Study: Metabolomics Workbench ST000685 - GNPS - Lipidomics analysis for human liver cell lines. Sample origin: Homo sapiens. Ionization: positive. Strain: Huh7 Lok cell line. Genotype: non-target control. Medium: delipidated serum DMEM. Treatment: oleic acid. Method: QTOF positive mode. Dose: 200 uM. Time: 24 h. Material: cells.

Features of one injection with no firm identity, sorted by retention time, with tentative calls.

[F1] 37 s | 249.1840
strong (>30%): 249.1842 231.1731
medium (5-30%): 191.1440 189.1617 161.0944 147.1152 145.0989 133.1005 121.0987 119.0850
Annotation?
Peaks explained: 231.1731 C16H23O+, 161.0944 C11H13O+, 133.1005 C10H13+, 119.0850 C9H11+. Ion C16H25O2+, likely [M+H]+ of C16H24O2; structure open. Confidence 0.81.

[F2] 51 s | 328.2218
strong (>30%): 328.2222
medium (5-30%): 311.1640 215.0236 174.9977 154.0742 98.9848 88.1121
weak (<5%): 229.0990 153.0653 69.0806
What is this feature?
Tentative composition C16H30N3O4+. This spectrum alone may not be enough to confirm it.

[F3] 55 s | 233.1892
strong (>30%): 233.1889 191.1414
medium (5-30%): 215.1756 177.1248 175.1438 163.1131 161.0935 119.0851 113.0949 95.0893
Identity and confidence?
Ion C16H25O+, likely [M+H]+ of C16H24O; structure open. This scan alone may not settle the call. Confidence 0.74.

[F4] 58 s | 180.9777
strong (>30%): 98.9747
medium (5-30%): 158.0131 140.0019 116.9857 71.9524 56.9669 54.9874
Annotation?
Likely inorganic or metal-containing ion. Confidence 0.80.

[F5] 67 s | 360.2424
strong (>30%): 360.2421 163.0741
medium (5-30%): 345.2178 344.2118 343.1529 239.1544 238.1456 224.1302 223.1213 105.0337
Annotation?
Main product ions: 344.2118 C23H26N3+, 239.1544 C16H19N2+, 223.1213 C15H15N2+. Ion formula C24H30N3+; adduct and structure open. Confidence 0.91.

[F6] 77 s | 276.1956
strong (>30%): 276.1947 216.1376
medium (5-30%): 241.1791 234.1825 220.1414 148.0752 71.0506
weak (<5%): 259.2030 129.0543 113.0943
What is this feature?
Tentative composition C17H26NO2+. Another ion of the same compound would help confirm this. Confidence 0.83.

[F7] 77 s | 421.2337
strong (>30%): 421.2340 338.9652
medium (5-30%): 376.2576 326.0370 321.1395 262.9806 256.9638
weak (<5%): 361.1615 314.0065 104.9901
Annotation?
Tentative composition C18H39NaO7P+. This scan alone may not settle the call.

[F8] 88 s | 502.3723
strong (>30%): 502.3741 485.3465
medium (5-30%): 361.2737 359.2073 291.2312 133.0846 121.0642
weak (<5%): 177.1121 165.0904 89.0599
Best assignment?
Fragment formulas: 485.3465 C27H49O7+, 359.2073 C18H31O7+. Ion C27H52NO7+, likely [M+NH4]+ of C27H48O7; structure open. Confidence 0.90.
Structure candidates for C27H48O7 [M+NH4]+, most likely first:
- CCCCCCC(C)(C)c1ccc(OCCOCCOCCOCCOCCOCCO)cc1 (0.13)
- CCCCCCCCCc1ccc(OCCOCCOCCOCCOCCOCCO)cc1 (0.12)
- not listed (0.75)
